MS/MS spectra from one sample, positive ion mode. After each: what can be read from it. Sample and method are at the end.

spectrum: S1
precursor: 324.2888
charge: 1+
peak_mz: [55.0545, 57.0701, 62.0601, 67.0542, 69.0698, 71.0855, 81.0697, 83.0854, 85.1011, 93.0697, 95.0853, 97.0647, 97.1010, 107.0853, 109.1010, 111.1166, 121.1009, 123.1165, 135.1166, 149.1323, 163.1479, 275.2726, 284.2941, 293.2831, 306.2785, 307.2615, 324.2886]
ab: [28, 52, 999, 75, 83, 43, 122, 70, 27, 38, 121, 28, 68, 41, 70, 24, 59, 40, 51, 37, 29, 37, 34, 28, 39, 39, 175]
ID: A weak lead: NAE 18:2, C20H37NO2, [M+H]+. RT 9.1 min.
Peak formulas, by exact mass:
- m/z 324.2886 precursor
- m/z 135.1166 C10H15+
- m/z 123.1165 C9H15+
- m/z 109.1010 C8H13+
- m/z 107.0853 C8H11+
- m/z 97.1010 C7H13+
- m/z 95.0853 C7H11+
- m/z 83.0854 C6H11+
- m/z 81.0697 C6H9+
- m/z 71.0855 C5H11+
- m/z 69.0698 C5H9+
- m/z 67.0542 C5H7+
- m/z 62.0601 C2H8NO+
- m/z 57.0701 C4H9+

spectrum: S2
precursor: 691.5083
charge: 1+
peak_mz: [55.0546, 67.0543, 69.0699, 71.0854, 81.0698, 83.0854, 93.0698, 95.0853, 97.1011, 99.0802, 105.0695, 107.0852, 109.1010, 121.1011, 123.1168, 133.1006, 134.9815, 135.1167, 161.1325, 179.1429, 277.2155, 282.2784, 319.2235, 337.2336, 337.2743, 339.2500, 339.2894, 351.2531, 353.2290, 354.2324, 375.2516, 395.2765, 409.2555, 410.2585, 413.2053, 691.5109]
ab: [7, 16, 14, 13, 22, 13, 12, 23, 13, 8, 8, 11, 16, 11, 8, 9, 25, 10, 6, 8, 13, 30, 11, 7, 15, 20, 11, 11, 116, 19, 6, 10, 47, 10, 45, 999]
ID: By mass alone: 161.1325 C12H17+, 135.1167 C10H15+, 133.1006 C10H13+, 123.1168 C9H15+, 109.1010 C8H13+, 107.0852 C8H11+, 105.0695 C8H9+, 99.0802 C6H11O+, 97.1011 C7H13+, 95.0853 C7H11+, 93.0698 C7H9+, 83.0854 C6H11+, 81.0698 C6H9+, 71.0854 C5H11+, 69.0699 C5H9+, 67.0543 C5H7+, 55.0546 C4H7+. RT 9.1 min.

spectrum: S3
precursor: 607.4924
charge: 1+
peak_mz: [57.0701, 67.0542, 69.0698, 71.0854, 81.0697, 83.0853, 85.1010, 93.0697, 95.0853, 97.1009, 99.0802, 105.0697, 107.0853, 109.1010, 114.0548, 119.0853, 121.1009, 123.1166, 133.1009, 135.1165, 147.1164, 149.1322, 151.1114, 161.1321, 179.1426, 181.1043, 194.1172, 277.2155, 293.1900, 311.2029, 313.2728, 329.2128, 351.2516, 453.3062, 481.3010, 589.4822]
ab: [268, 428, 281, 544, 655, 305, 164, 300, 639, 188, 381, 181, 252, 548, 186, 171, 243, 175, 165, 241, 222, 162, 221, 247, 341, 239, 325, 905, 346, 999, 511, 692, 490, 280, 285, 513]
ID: Composition C37H67O6+; not identified further. Likely class: Glycerolipids. RT 9.0 min.
Peak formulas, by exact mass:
- m/z 589.4822 C37H65O5+ (loss of H2O)
- m/z 351.2516 C21H35O4+
- m/z 313.2728 C19H37O3+
- m/z 293.1900 C21H25O+
- m/z 277.2155 C18H29O2+
- m/z 179.1426 C12H19O+
- m/z 161.1321 C12H17+
- m/z 151.1114 C10H15O+
- m/z 149.1322 C11H17+
- m/z 147.1164 C11H15+
- m/z 135.1165 C10H15+
- m/z 133.1009 C10H13+
- m/z 123.1166 C9H15+
- m/z 119.0853 C9H11+
- m/z 109.1010 C8H13+
- m/z 107.0853 C8H11+
- m/z 105.0697 C8H9+
- m/z 99.0802 C6H11O+
- m/z 97.1009 C7H13+
- m/z 95.0853 C7H11+
- m/z 93.0697 C7H9+
- m/z 85.1010 C6H13+
- m/z 83.0853 C6H11+
- m/z 81.0697 C6H9+
- m/z 71.0854 C5H11+
- m/z 69.0698 C5H9+
- m/z 67.0542 C5H7+
- m/z 57.0701 C4H9+

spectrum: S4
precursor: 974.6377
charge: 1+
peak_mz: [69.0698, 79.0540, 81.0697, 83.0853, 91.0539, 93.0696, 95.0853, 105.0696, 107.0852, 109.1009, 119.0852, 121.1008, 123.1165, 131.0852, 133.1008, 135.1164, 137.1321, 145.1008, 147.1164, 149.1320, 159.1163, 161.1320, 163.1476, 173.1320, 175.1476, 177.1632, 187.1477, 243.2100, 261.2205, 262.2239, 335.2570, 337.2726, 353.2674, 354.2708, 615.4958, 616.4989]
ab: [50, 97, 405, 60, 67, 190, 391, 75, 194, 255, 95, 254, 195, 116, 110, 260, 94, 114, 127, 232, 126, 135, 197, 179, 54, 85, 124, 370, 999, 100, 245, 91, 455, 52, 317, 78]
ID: By mass alone: 173.1320 C13H17+, 163.1476 C12H19+, 161.1320 C12H17+, 159.1163 C12H15+, 149.1320 C11H17+, 147.1164 C11H15+, 145.1008 C11H13+, 137.1321 C10H17+, 135.1164 C10H15+, 133.1008 C10H13+, 131.0852 C10H11+, 123.1165 C9H15+, 119.0852 C9H11+, 109.1009 C8H13+, 107.0852 C8H11+, 105.0696 C8H9+, 95.0853 C7H11+, 93.0696 C7H9+, 91.0539 C7H7+, 83.0853 C6H11+, 81.0697 C6H9+, 79.0540 C6H7+, 69.0698 C5H9+. RT 9.1 min.

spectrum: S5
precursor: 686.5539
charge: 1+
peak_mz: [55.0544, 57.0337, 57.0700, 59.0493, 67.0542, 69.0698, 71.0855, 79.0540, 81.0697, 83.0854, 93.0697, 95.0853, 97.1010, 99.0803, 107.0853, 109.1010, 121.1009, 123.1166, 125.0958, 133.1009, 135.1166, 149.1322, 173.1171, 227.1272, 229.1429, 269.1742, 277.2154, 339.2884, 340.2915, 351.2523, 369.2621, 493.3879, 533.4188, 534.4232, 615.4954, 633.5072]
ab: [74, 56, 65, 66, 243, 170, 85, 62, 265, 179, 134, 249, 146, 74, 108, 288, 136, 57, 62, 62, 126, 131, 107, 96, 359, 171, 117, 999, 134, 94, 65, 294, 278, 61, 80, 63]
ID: Best ion formula, uncertain: C39H76NO8+. RT 9.0 min.
Peak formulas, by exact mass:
- m/z 633.5072 C39H69O6+ (loss of 2 H2O + NH3)
- m/z 615.4954 C39H67O5+ (loss of H9NO3)
- m/z 369.2621 C21H37O5+
- m/z 351.2523 C21H35O4+
- m/z 339.2884 C21H39O3+
- m/z 277.2154 C18H29O2+
- m/z 269.1742 C15H25O4+
- m/z 229.1429 C12H21O4+
- m/z 227.1272 C12H19O4+
- m/z 173.1171 C9H17O3+
- m/z 149.1322 C11H17+
- m/z 135.1166 C10H15+
- m/z 133.1009 C10H13+
- m/z 125.0958 C8H13O+
- m/z 123.1166 C9H15+
- m/z 109.1010 C8H13+
- m/z 107.0853 C8H11+
- m/z 99.0803 C6H11O+
- m/z 97.1010 C7H13+
- m/z 95.0853 C7H11+
- m/z 93.0697 C7H9+
- m/z 83.0854 C6H11+
- m/z 81.0697 C6H9+
- m/z 79.0540 C6H7+
- m/z 71.0855 C5H11+
- m/z 69.0698 C5H9+
- m/z 67.0542 C5H7+
- m/z 59.0493 C3H7O+
- m/z 57.0700 C4H9+
- m/z 57.0337 C3H5O+
- m/z 55.0544 C4H7+

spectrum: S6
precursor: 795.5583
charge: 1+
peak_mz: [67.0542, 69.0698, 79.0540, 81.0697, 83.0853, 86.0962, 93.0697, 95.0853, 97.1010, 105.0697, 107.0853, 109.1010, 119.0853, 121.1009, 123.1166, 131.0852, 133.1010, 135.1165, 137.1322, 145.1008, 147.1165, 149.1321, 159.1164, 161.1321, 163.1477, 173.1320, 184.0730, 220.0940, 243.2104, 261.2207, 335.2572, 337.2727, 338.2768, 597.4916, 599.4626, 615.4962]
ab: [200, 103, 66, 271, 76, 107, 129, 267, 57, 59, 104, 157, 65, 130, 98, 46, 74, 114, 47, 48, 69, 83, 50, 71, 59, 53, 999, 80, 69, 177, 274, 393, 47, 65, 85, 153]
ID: Best ion formula, uncertain: C42H81N2NaO8P+. Another ion of the same compound would help confirm this. RT 9.1 min.
Peak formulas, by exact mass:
- m/z 261.2207 C18H29O+
- m/z 243.2104 C18H27+
- m/z 220.0940 C10H15NNaO3+
- m/z 173.1320 C13H17+
- m/z 163.1477 C12H19+
- m/z 161.1321 C12H17+
- m/z 159.1164 C12H15+
- m/z 149.1321 C11H17+
- m/z 147.1165 C11H15+
- m/z 145.1008 C11H13+
- m/z 137.1322 C10H17+
- m/z 135.1165 C10H15+
- m/z 133.1010 C10H13+
- m/z 131.0852 C10H11+
- m/z 123.1166 C9H15+
- m/z 119.0853 C9H11+
- m/z 109.1010 C8H13+
- m/z 107.0853 C8H11+
- m/z 105.0697 C8H9+
- m/z 97.1010 C7H13+
- m/z 95.0853 C7H11+
- m/z 93.0697 C7H9+
- m/z 86.0962 C5H12N+
- m/z 83.0853 C6H11+
- m/z 81.0697 C6H9+
- m/z 79.0540 C6H7+
- m/z 69.0698 C5H9+
- m/z 67.0542 C5H7+

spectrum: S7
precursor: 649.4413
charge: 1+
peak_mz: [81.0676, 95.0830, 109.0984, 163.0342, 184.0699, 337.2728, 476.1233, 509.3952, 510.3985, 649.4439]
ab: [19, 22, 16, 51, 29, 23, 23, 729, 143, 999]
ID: Best ion formula, uncertain: C39H62NaO6+. Another ion of the same compound would help confirm this. RT 9.1 min.
Peak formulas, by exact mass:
- m/z 649.4439 precursor
- m/z 509.3952 C32H54NaO3+

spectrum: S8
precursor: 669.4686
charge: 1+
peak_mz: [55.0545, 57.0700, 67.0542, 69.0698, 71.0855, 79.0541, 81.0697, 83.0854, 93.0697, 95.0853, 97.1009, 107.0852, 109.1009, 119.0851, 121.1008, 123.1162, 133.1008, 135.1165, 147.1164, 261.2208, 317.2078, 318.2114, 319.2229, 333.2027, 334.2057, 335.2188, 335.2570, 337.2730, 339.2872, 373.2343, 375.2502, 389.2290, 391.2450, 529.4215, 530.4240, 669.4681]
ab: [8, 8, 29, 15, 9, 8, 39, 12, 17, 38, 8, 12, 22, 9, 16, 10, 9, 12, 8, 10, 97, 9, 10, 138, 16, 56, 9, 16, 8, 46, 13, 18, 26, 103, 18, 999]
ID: Best ion formula, uncertain: C39H66NaO7+. RT 9.0 min.
Peak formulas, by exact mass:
- m/z 669.4681 precursor
- m/z 529.4215 C32H58NaO4+
- m/z 391.2450 C21H36NaO5+
- m/z 389.2290 C21H34NaO5+
- m/z 375.2502 C21H36NaO4+
- m/z 373.2343 C21H34NaO4+
- m/z 339.2872 C19H40NaO3+
- m/z 337.2730 C21H37O3+
- m/z 335.2570 C21H35O3+
- m/z 335.2188 C18H32NaO4+
- m/z 333.2027 C18H30NaO4+
- m/z 319.2229 C18H32NaO3+
- m/z 317.2078 C18H30NaO3+
- m/z 261.2208 C18H29O+
- m/z 147.1164 C11H15+
- m/z 135.1165 C10H15+
- m/z 133.1008 C10H13+
- m/z 123.1162 C9H15+
- m/z 119.0851 C9H11+
- m/z 109.1009 C8H13+
- m/z 107.0852 C8H11+
- m/z 97.1009 C7H13+
- m/z 95.0853 C7H11+
- m/z 93.0697 C7H9+
- m/z 83.0854 C6H11+
- m/z 81.0697 C6H9+
- m/z 79.0541 C6H7+
- m/z 71.0855 C5H11+
- m/z 69.0698 C5H9+
- m/z 67.0542 C5H7+
- m/z 57.0700 C4H9+
- m/z 55.0545 C4H7+

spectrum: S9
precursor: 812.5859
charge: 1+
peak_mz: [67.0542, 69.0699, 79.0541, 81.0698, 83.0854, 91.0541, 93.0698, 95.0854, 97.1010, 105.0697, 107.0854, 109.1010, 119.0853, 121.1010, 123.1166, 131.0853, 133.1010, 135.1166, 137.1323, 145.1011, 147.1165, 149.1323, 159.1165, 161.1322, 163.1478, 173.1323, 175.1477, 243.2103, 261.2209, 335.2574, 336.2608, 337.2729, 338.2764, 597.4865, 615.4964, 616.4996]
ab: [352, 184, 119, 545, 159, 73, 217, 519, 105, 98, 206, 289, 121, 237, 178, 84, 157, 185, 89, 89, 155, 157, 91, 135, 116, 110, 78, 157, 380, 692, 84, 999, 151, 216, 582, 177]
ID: By mass alone: 173.1323 C13H17+, 163.1478 C12H19+, 161.1322 C12H17+, 159.1165 C12H15+, 149.1323 C11H17+, 147.1165 C11H15+, 145.1011 C11H13+, 137.1323 C10H17+, 135.1166 C10H15+, 133.1010 C10H13+, 131.0853 C10H11+, 123.1166 C9H15+, 119.0853 C9H11+, 109.1010 C8H13+, 107.0854 C8H11+, 105.0697 C8H9+, 97.1010 C7H13+, 95.0854 C7H11+, 93.0698 C7H9+, 91.0541 C7H7+, 83.0854 C6H11+, 81.0698 C6H9+, 79.0541 C6H7+, 69.0699 C5H9+, 67.0542 C5H7+. RT 9.1 min.

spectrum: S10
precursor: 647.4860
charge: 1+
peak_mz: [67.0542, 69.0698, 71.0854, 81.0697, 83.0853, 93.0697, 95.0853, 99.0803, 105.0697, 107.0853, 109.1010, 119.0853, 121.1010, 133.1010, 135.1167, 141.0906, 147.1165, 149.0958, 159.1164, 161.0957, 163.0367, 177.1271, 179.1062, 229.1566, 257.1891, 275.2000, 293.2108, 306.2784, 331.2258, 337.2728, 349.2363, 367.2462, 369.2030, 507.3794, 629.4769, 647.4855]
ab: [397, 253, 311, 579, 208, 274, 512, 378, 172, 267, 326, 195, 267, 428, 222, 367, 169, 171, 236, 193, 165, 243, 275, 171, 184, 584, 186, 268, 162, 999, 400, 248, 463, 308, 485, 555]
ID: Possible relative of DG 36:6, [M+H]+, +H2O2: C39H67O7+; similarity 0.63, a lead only. Neutral losses: H2O to 629.4769. By mass alone: 159.1164 C12H15+, 149.0958 C10H13O+, 147.1165 C11H15+, 141.0906 C8H13O2+, 135.1167 C10H15+, 133.1010 C10H13+, 119.0853 C9H11+, 109.1010 C8H13+, 107.0853 C8H11+, 105.0697 C8H9+, 99.0803 C6H11O+, 95.0853 C7H11+, 93.0697 C7H9+, 83.0853 C6H11+, 81.0697 C6H9+, 71.0854 C5H11+, 69.0698 C5H9+, 67.0542 C5H7+. RT 9.1 min.

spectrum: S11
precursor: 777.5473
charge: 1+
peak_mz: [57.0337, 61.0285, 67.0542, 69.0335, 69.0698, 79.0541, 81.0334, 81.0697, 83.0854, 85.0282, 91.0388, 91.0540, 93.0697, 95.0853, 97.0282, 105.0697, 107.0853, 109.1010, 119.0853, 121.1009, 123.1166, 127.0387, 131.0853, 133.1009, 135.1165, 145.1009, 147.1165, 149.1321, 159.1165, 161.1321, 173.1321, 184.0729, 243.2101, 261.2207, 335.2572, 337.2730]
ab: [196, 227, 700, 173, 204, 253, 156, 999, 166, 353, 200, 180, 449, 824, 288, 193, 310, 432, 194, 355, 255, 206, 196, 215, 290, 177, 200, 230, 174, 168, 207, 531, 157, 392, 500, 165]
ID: By mass alone: 173.1321 C13H17+, 161.1321 C12H17+, 159.1165 C12H15+, 149.1321 C11H17+, 147.1165 C11H15+, 145.1009 C11H13+, 135.1165 C10H15+, 133.1009 C10H13+, 131.0853 C10H11+, 127.0387 C6H7O3+, 123.1166 C9H15+, 119.0853 C9H11+, 109.1010 C8H13+, 107.0853 C8H11+, 105.0697 C8H9+, 97.0282 C5H5O2+, 95.0853 C7H11+, 93.0697 C7H9+, 91.0540 C7H7+, 91.0388 C3H7O3+, 85.0282 C4H5O2+, 83.0854 C6H11+, 81.0697 C6H9+, 81.0334 C5H5O+, 79.0541 C6H7+, 69.0698 C5H9+, 69.0335 C4H5O+, 67.0542 C5H7+, 61.0285 C2H5O2+, 57.0337 C3H5O+. RT 9.0 min.

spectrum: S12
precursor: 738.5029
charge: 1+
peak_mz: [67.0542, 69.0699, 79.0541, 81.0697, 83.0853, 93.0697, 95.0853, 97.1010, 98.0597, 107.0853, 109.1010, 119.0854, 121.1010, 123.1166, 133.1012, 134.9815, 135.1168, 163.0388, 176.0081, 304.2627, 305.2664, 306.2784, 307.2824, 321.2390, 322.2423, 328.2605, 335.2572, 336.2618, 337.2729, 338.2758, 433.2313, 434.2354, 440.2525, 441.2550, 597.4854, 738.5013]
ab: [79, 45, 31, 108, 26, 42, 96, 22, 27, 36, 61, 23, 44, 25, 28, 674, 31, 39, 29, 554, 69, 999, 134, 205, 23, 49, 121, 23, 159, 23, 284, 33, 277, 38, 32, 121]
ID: C39H74NNaO8P+; most likely C39H74NO8P as [M+Na]+. No structure assigned. RT 9.0 min.
Peak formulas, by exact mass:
- m/z 738.5013 precursor
- m/z 440.2525 C21H40NNaO5P+
- m/z 433.2313 C19H39NaO7P+
- m/z 337.2729 C21H37O3+
- m/z 335.2572 C21H35O3+
- m/z 328.2605 C20H35NNaO+
- m/z 321.2390 C18H34NaO3+
- m/z 306.2784 C20H36NO+
- m/z 304.2627 C20H34NO+
- m/z 134.9815 CH5NaO4P+
- m/z 109.1010 C8H13+
- m/z 95.0853 C7H11+
- m/z 93.0697 C7H9+
- m/z 81.0697 C6H9+
- m/z 69.0699 C5H9+
- m/z 67.0542 C5H7+

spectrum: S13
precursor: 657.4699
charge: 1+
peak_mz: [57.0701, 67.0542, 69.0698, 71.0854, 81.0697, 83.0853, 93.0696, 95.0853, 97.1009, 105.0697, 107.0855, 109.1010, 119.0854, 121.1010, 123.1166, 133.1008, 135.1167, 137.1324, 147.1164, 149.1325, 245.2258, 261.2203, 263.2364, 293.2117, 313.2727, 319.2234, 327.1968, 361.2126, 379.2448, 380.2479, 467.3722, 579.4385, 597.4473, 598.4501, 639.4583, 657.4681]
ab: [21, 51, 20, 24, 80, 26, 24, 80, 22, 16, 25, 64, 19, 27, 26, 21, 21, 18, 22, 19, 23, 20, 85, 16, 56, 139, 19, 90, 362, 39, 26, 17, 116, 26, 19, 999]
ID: C38H66NaO7+; most likely C38H66O7 as [M+Na]+. No structure assigned. RT 9.2 min.
Peak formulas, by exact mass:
- m/z 657.4681 precursor
- m/z 639.4583 C38H64NaO6+ (loss of H2O)
- m/z 597.4473 C36H62NaO5+ (loss of C2H4O2)
- m/z 467.3722 C28H51O5+
- m/z 379.2448 C20H36NaO5+
- m/z 319.2234 C18H32NaO3+
- m/z 313.2727 C19H37O3+
- m/z 263.2364 C18H31O+
- m/z 261.2203 C18H29O+
- m/z 245.2258 C18H29+
- m/z 149.1325 C11H17+
- m/z 147.1164 C11H15+
- m/z 137.1324 C10H17+
- m/z 135.1167 C10H15+
- m/z 133.1008 C10H13+
- m/z 123.1166 C9H15+
- m/z 119.0854 C9H11+
- m/z 109.1010 C8H13+
- m/z 107.0855 C8H11+
- m/z 105.0697 C8H9+
- m/z 97.1009 C7H13+
- m/z 95.0853 C7H11+
- m/z 93.0696 C7H9+
- m/z 83.0853 C6H11+
- m/z 81.0697 C6H9+
- m/z 71.0854 C5H11+
- m/z 69.0698 C5H9+
- m/z 67.0542 C5H7+
- m/z 57.0701 C4H9+

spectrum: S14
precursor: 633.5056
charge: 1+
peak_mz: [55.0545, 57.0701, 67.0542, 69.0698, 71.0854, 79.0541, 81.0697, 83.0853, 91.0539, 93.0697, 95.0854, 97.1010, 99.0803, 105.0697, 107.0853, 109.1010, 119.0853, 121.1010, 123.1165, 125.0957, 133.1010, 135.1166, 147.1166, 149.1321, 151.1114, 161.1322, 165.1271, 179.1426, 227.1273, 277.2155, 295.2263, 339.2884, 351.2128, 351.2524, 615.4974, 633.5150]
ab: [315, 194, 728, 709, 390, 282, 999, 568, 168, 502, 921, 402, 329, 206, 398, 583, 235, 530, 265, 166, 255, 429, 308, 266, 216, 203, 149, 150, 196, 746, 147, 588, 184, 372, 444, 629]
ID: Tentative formulas, best first: C39H69O6+ (score 0.78, explains 100%); C37H70NaO6+ (score 0.14, explains 95%). Top candidate: [M+H]+ of C39H68O6. Assuming C39H69O6+: fragment formulas: 615.4974 C39H67O5+, 351.2524 C21H35O4+, 339.2884 C21H39O3+, 295.2263 C18H31O3+, 277.2155 C18H29O2+, 227.1273 C12H19O4+, 179.1426 C12H19O+, 165.1271 C11H17O+, 161.1322 C12H17+, 151.1114 C10H15O+, 149.1321 C11H17+, 147.1166 C11H15+, 135.1166 C10H15+, 133.1010 C10H13+, 125.0957 C8H13O+, 123.1165 C9H15+, 119.0853 C9H11+, 109.1010 C8H13+, 107.0853 C8H11+, 105.0697 C8H9+, 99.0803 C6H11O+, 97.1010 C7H13+, 95.0854 C7H11+, 93.0697 C7H9+, 91.0539 C7H7+, 83.0853 C6H11+, 81.0697 C6H9+, 79.0541 C6H7+, 71.0854 C5H11+, 69.0698 C5H9+, 67.0542 C5H7+, 57.0701 C4H9+, 55.0545 C4H7+. RT 9.0 min.

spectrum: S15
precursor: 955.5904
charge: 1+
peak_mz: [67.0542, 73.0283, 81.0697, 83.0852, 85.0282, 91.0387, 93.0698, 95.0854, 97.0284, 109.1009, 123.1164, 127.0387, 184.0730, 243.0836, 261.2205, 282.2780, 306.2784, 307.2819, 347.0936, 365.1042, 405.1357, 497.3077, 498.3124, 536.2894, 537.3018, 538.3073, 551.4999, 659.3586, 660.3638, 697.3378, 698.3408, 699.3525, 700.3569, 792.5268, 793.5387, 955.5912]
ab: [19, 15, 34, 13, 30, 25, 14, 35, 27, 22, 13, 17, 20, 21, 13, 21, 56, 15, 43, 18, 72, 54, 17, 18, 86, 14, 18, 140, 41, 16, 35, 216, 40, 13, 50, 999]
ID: Neutral losses: C6H10O5 to 793.5387. By mass alone: 127.0387 C6H7O3+, 123.1164 C9H15+, 109.1009 C8H13+, 97.0284 C5H5O2+, 95.0854 C7H11+, 93.0698 C7H9+, 91.0387 C3H7O3+, 85.0282 C4H5O2+, 83.0852 C6H11+, 81.0697 C6H9+, 73.0283 C3H5O2+, 67.0542 C5H7+. RT 9.0 min.

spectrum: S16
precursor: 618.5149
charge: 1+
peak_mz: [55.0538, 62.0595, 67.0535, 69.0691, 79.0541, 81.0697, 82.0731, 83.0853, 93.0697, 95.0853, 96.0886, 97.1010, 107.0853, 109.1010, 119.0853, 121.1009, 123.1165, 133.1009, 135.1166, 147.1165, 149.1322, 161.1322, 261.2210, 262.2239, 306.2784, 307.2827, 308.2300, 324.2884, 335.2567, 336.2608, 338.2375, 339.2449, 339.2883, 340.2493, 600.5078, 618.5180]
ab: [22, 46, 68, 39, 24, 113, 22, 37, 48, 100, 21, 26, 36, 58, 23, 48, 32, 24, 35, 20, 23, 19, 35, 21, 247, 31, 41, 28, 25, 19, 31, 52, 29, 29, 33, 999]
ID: By mass alone: 161.1322 C12H17+, 149.1322 C11H17+, 147.1165 C11H15+, 135.1166 C10H15+, 133.1009 C10H13+, 123.1165 C9H15+, 119.0853 C9H11+, 109.1010 C8H13+, 107.0853 C8H11+, 97.1010 C7H13+, 95.0853 C7H11+, 93.0697 C7H9+, 83.0853 C6H11+, 81.0697 C6H9+, 79.0541 C6H7+, 67.0535 C5H7+, 62.0595 C2H8NO+, 55.0538 C4H7+. RT 9.1 min.

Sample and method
Sample origin: Alternaria
Acquired on: Q Exactive
Extract: ethyl acetate
Time: 3 weeks
Material: fungal culture extract
Method: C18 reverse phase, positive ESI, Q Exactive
Project: Chemical and Genetic Fungal Diversity
MassIVE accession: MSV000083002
